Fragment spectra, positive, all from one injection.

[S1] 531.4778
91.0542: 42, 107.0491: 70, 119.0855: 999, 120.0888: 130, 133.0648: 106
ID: Ion formula probably C35H63O3+. Another ion of the same compound would help confirm this. Eluted at 2.0 min.
Peaks:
  133.0648 C9H9O+
  119.0855 C9H11+
  107.0491 C7H7O+
  91.0542 C7H7+

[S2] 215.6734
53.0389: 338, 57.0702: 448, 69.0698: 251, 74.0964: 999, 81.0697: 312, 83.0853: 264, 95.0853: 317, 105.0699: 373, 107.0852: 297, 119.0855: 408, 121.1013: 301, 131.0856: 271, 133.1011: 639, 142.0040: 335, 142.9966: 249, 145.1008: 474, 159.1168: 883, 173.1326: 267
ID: Unassigned. Eluted at 2.1 min.

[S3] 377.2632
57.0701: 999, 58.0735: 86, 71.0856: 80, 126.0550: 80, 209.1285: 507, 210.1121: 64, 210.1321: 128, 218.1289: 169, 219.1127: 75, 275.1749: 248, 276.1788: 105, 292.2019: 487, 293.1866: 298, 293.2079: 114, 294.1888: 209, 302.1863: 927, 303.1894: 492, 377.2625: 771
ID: [M+H]+ of C21H33N3O3; best candidate, uncertain: CC(C)(C)C(=O)Nc1cc(NC(=O)C(C)(C)C)cc(NC(=O)C(C)(C)C)c1. What was isolated is the M+1 isotope of that ion. Eluted at 2.0 min.

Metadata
Sample origin: Mus musculus
Study design: Study of how hypoxia-inducible factor 1 mediated protection against oxygen-induced retinopathy in newborn mice involves serine and 1-carbon metabolism. Untargeted metabolite profiling compares mice given a hypoxia mimetic with controls, in plasma and retina.
Preparation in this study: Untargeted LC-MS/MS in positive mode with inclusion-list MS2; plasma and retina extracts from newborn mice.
Material: retina
Method: positive mode LC-MS/MS
Dataset: MetaboLights MTBLS856 - GNPS Serine and 1-carbon metabolism are required for HIF-mediated protection against retinopathy of prematurity.
